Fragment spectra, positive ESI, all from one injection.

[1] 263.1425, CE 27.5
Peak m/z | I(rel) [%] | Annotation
56.9658 | 6 | 
69.0708 | 7 | C5H9+
86.0971 | 100 | C5H12N+
104.0532 | 3 | 
133.0320 | 2 | 
150.0583 | 8 | C5H12NO2S+
150.9916 | 3 | 
161.0486 | 3 | 
263.1424 | 6 | C11H23N2O3S+ precursor
Result: Ion C11H23N2O3S+, likely [M+H]+ of C11H22N2O3S; structure open.
Structure candidates for C11H22N2O3S [M+H]+, most likely first: Leu-met, CSCCC(NC(=O)C(N)CC(C)C)C(=O)O: 0.17 | H-Ile-Met-OH, CCC(C)C(N)C(=O)NC(CCSC)C(=O)O: 0.07 | not listed: 0.76

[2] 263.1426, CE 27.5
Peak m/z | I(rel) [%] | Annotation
56.0504 | 3 | 
70.0660 | 19 | C4H8N+
84.0814 | 5 | C5H10N+
86.0971 | 100 | C5H12N+
91.0547 | 3 | 
104.0531 | 5 | C4H10NS+
129.1025 | 4 | 
133.0319 | 3 | 
136.0757 | 9 | C8H10NO+
150.0585 | 15 | C5H12NO2S+
263.1415 | 8 | C11H23N2O3S+ precursor
Result: Ion C11H23N2O3S+, likely [M+H]+ of C11H22N2O3S; structure open.
Structure candidates for C11H22N2O3S [M+H]+, most likely first: Leu-met, CSCCC(NC(=O)C(N)CC(C)C)C(=O)O: 0.17 | H-Ile-Met-OH, CCC(C)C(N)C(=O)NC(CCSC)C(=O)O: 0.07 | not listed: 0.76

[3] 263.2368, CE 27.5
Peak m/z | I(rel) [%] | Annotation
57.0707 | 14 | C4H9+
67.0551 | 50 | C5H7+
69.0706 | 11 | C5H9+
79.0551 | 11 | C6H7+
81.0706 | 89 | C6H9+
83.0862 | 10 | C6H11+
91.0549 | 11 | C7H7+
93.0707 | 17 | C7H9+
95.0861 | 90 | C7H11+
107.0860 | 13 | C8H11+
109.1015 | 45 | C8H13+
119.0857 | 10 | C9H11+
121.1017 | 14 | C9H13+
123.1172 | 21 | C9H15+
133.1013 | 15 | C10H13+
147.1167 | 11 | C11H15+
245.2263 | 33 | C18H29+
263.2368 | 100 | C18H31O+ precursor
Result: The ion is C18H31O+.

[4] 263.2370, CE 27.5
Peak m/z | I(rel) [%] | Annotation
67.0552 | 60 | C5H7+
69.0707 | 10 | C5H9+
81.0706 | 76 | C6H9+
83.0861 | 21 | C6H11+
93.0705 | 27 | C7H9+
95.0861 | 75 | C7H11+
98.9759 | 22 | 
105.0703 | 19 | C8H9+
107.0862 | 33 | C8H11+
109.1014 | 37 | C8H13+
116.9858 | 11 | 
119.0857 | 19 | C9H11+
121.1013 | 26 | C9H13+
123.1169 | 23 | C9H15+
133.1013 | 24 | C10H13+
135.1170 | 19 | C10H15+
245.2254 | 43 | 
263.2370 | 100 | C18H31O+ precursor
Result: The ion is C18H31O+. Class: Fatty Acyls.

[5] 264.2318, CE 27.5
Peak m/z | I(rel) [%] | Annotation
203.1432 | 5 | 
219.1743 | 100 | C15H23O+
Result: The ion is C17H30NO+. Class: Benzene and substituted derivatives.

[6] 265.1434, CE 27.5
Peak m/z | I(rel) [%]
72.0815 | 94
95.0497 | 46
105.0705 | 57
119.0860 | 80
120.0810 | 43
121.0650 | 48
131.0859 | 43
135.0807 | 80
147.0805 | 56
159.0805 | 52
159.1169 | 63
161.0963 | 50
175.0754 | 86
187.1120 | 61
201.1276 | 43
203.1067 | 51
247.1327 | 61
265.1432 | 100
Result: Losses from the precursor: H2O to 247.1327, CH2O2 + H2O to 201.1276, C6H10O4 to 119.0860. By mass alone: 159.1169 C12H15+, 135.0807 C9H11O+, 131.0859 C10H11+, 121.0650 C8H9O+, 120.0810 C8H10N+, 119.0860 C9H11+, 105.0705 C8H9+, 95.0497 C6H7O+.

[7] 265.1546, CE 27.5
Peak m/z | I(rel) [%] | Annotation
55.0552 | 8 | C4H7+
72.0816 | 100 | C4H10N+
120.0811 | 15 | C8H10N+
166.0864 | 12 | C9H12NO2+
265.1555 | 5 | C14H21N2O3+ precursor
Result: [M+H]+ of C14H20N2O3; probably Valylphenylalanine, CC(C)C(N)C(=O)NC(Cc1ccccc1)C(=O)O or a near isomer.
Structure candidates for C14H20N2O3 [M+H]+, most likely first: Valylphenylalanine, CC(C)C(N)C(=O)NC(Cc1ccccc1)C(=O)O: 0.77 | not listed: 0.23

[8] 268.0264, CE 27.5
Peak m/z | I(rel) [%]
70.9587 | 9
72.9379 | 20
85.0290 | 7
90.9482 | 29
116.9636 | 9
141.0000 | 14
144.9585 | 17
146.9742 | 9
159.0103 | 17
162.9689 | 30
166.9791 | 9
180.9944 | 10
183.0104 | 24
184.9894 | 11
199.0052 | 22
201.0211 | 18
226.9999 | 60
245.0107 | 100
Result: Probably not a sample metabolite as such: iron adduct ion, FeC10H14NO4+.

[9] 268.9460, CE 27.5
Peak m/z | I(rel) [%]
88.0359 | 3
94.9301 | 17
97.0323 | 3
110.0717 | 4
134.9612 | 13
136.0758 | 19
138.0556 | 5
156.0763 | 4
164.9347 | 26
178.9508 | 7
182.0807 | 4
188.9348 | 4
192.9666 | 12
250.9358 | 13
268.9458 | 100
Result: Reads as inorganic or metal-containing ion.

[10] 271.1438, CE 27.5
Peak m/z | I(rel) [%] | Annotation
109.0287 | 3 | C6H5O2+
127.0391 | 3 | 
134.0600 | 4 | C8H8NO+
160.0759 | 4 | C10H10NO+
196.0755 | 3 | C13H10NO+
212.1079 | 7 | C14H14NO+
213.1004 | 7 | 
225.1021 | 7 | C14H13N2O+
227.0804 | 8 | 
227.1178 | 4 | C14H15N2O+
228.1236 | 5 | 
239.1163 | 6 | 
240.1247 | 7 | 
241.0971 | 39 | C14H13N2O2+
243.1130 | 3 | C14H15N2O2+
255.1134 | 7 | C15H15N2O2+
256.1204 | 26 | C15H16N2O2+•
271.1439 | 100 | C16H19N2O2+ precursor
Result: Tentative composition C16H19N2O2+. The call may need more than this one scan.

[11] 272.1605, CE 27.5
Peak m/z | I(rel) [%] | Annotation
56.0505 | 19 | C3H6N+
71.0499 | 21 | C4H7O+
72.0817 | 2 | 
82.0295 | 8 | C4H4NO+
88.0764 | 3 | 
99.0557 | 6 | C4H7N2O+
102.0550 | 4 | 
113.0965 | 14 | C7H13O+
125.0712 | 40 | C6H9N2O+
160.0716 | 2 | 
240.1342 | 100 | C11H18N3O3+
272.1604 | 93 | C12H22N3O4+ precursor
Result: Tentative composition C12H22N3O4+.

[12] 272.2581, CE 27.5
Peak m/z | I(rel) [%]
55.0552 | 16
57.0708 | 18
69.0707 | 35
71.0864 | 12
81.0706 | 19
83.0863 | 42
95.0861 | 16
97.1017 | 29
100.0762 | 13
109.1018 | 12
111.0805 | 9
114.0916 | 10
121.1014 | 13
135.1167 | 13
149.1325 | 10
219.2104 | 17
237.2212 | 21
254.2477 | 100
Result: Losses from the precursor: H2O to 254.2477, H2O + NH3 to 237.2212. By mass alone: 114.0916 C6H12NO+, 100.0762 C5H10NO+, 97.1017 C7H13+.

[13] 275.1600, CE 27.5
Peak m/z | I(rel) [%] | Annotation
56.0505 | 100 | C3H6N+
69.0708 | 11 | C5H9+
72.0452 | 8 | C3H6NO+
74.0608 | 81 | C3H8NO+
76.0513 | 18 | 
83.0862 | 8 | C6H11+
93.0705 | 13 | C7H9+
95.0861 | 13 | C7H11+
102.0554 | 19 | C4H8NO2+
110.0969 | 20 | C7H12N+
116.0821 | 11 | 
120.0659 | 28 | C4H10NO3+
138.0916 | 13 | C8H12NO+
154.1231 | 12 | C9H16NO+
156.1018 | 10 | C8H14NO2+
200.1281 | 47 | C10H18NO3+
258.1334 | 29 | C12H20NO5+
275.1606 | 61 | C12H23N2O5+ precursor
Result: Ion C12H23N2O5+, likely [M+H]+ of C12H22N2O5; structure open. Class: Carboxylic acids and derivatives.

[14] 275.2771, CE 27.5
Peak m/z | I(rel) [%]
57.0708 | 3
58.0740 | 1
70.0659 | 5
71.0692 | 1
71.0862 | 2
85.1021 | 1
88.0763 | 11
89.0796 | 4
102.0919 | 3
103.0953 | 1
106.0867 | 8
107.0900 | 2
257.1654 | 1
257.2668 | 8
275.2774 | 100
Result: Losses from the precursor: H2O to 257.2668. By mass alone: 71.0862 C5H11+.

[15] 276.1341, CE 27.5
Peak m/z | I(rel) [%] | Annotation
86.0971 | 6 | C5H12N+
87.1004 | 3 | 
99.0559 | 7 | C4H7N2O+
130.0653 | 5 | C9H8N+
132.0808 | 5 | C9H10N+
144.0657 | 3 | 
144.0806 | 4 | 
146.0600 | 21 | C9H8NO+
159.0915 | 6 | C10H11N2+
162.0763 | 3 | 
163.0794 | 3 | 
170.0601 | 2 | 
187.0864 | 3 | 
188.0706 | 100 | C11H10NO2+
205.0972 | 38 | C11H13N2O2+
230.1273 | 4 | 
241.0650 | 4 | 
276.1342 | 14 | C14H18N3O3+ precursor
Result: [M+H]+ of C14H17N3O3; probably Alanyl-tryptophan, CC(N)C(=O)NC(Cc1c[nH]c2ccccc12)C(=O)O or a near isomer.
Structure candidates for C14H17N3O3 [M+H]+, most likely first: Alanyl-tryptophan, CC(N)C(=O)NC(Cc1c[nH]c2ccccc12)C(=O)O: 0.73 | not listed: 0.27

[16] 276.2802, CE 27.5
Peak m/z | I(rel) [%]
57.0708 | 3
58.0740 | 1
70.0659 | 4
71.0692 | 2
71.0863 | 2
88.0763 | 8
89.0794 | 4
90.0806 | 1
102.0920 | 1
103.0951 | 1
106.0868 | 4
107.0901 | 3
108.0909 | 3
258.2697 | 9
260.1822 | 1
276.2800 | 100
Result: Losses from the precursor: H2O to 258.2697.

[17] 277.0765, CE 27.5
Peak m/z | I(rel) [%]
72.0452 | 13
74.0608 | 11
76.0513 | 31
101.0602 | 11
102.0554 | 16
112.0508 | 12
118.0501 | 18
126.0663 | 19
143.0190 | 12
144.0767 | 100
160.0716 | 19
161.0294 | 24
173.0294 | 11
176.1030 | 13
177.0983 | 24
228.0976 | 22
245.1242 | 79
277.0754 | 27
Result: By mass alone: 144.0767 C5H10N3O2+, 126.0663 C5H8N3O+, 118.0501 C4H8NO3+, 112.0508 C4H6N3O+.

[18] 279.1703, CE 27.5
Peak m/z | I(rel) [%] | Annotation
69.0707 | 8 | C5H9+
86.0971 | 100 | C5H12N+
120.0811 | 8 | C8H10N+
166.0863 | 6 | C9H12NO2+
279.1708 | 6 | C15H23N2O3+ precursor
Result: [M+H]+ of C15H22N2O3; probably H-Ile-Phe, CCC(C)C(N)C(=O)NC(Cc1ccccc1)C(=O)O or a near isomer.
Structure candidates for C15H22N2O3 [M+H]+, most likely first: H-Ile-Phe, CCC(C)C(N)C(=O)NC(Cc1ccccc1)C(=O)O: 0.75 | not listed: 0.25

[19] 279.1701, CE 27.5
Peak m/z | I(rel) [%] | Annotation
86.0970 | 9 | C5H12N+
120.0810 | 100 | C8H10N+
132.1019 | 3 | 
219.0804 | 4 | 
233.1647 | 3 | 
251.1064 | 8 | 
279.1701 | 9 | C15H23N2O3+ precursor
Result: [M+H]+ of C15H22N2O3; a weak lead is H-Phe-Leu-OH, CC(C)CC(NC(=O)C(N)Cc1ccccc1)C(=O)O or something close to it.

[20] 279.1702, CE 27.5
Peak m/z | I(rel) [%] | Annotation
86.0971 | 100 | C5H12N+
120.0810 | 84 | C8H10N+
132.1020 | 2 | 
166.0863 | 9 | C9H12NO2+
279.1702 | 12 | C15H23N2O3+ precursor
Result: [M+H]+ of C15H22N2O3; a weak lead is H-Leu-Phe-OH, CC(C)CC(N)C(=O)NC(Cc1ccccc1)C(=O)O or something close to it.
Structure candidates for C15H22N2O3 [M+H]+, most likely first: H-Leu-Phe-OH, CC(C)CC(N)C(=O)NC(Cc1ccccc1)C(=O)O: 0.53 | H-Ile-Phe, CCC(C)C(N)C(=O)NC(Cc1ccccc1)C(=O)O: 0.06 | not listed: 0.41

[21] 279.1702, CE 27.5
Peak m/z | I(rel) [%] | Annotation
86.0971 | 100 | C5H12N+
110.0604 | 4 | 
120.0811 | 27 | C8H10N+
134.0966 | 4 | 
166.0864 | 9 | C9H12NO2+
178.1229 | 5 | C11H16NO+
218.1540 | 5 | C14H20NO+
279.1705 | 11 | C15H23N2O3+ precursor
Result: [M+H]+ of C15H22N2O3; a weak lead is H-Leu-Phe-OH, CC(C)CC(N)C(=O)NC(Cc1ccccc1)C(=O)O or something close to it.
Structure candidates for C15H22N2O3 [M+H]+, most likely first: H-Leu-Phe-OH, CC(C)CC(N)C(=O)NC(Cc1ccccc1)C(=O)O: 0.52 | H-Ile-Phe, CCC(C)C(N)C(=O)NC(Cc1ccccc1)C(=O)O: 0.06 | not listed: 0.42

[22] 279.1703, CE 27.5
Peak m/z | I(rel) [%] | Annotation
69.0707 | 7 | C5H9+
86.0971 | 100 | C5H12N+
120.0810 | 7 | C8H10N+
166.0863 | 5 | C9H12NO2+
279.1702 | 6 | C15H23N2O3+ precursor
Result: [M+H]+ of C15H22N2O3; a weak lead is H-Leu-Phe-OH, CC(C)CC(N)C(=O)NC(Cc1ccccc1)C(=O)O or something close to it. Class: Carboxylic acids and derivatives.
Structure candidates for C15H22N2O3 [M+H]+, most likely first: H-Leu-Phe-OH, CC(C)CC(N)C(=O)NC(Cc1ccccc1)C(=O)O: 0.52 | H-Ile-Phe, CCC(C)C(N)C(=O)NC(Cc1ccccc1)C(=O)O: 0.06 | not listed: 0.42

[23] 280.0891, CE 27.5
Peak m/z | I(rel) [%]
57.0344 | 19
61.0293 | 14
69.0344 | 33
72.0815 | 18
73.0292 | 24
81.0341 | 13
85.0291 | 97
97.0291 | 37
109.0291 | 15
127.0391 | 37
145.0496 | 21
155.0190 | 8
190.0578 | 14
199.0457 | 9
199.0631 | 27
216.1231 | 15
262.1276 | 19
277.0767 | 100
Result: By mass alone: 127.0391 C6H7O3+, 97.0291 C5H5O2+, 85.0291 C4H5O2+, 81.0341 C5H5O+.

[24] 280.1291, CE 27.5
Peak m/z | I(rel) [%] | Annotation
87.0559 | 4 | 
103.0548 | 2 | 
120.0810 | 100 | C8H10N+
133.0609 | 20 | C4H9N2O3+
263.1024 | 8 | C13H15N2O4+
280.1287 | 7 | C13H18N3O4+ precursor
Result: [M+H]+ of C13H17N3O4; probably Phe-Asn, NC(=O)CC(NC(=O)C(N)Cc1ccccc1)C(=O)O or a near isomer. Class: Carboxylic acids and derivatives.
Structure candidates for C13H17N3O4 [M+H]+, most likely first: Phe-Asn, NC(=O)CC(NC(=O)C(N)Cc1ccccc1)C(=O)O: 0.71 | not listed: 0.29

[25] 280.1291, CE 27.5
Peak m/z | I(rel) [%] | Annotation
87.0559 | 4 | 
103.0548 | 2 | 
120.0810 | 100 | C8H10N+
133.0609 | 20 | C4H9N2O3+
263.1024 | 8 | C13H15N2O4+
280.1287 | 7 | C13H18N3O4+ precursor
Result: [M+H]+ of C13H17N3O4; probably Phe-Asn, NC(=O)CC(NC(=O)C(N)Cc1ccccc1)C(=O)O or a near isomer.
Structure candidates for C13H17N3O4 [M+H]+, most likely first: Phe-Asn, NC(=O)CC(NC(=O)C(N)Cc1ccccc1)C(=O)O: 0.71 | not listed: 0.29

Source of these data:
Species named by the depositors: Astragalus membranaceus
Instrument: Q Exactive
Data set: Reference metabolome of Astragalus membranaceus, several tissues, redundant spectra removed
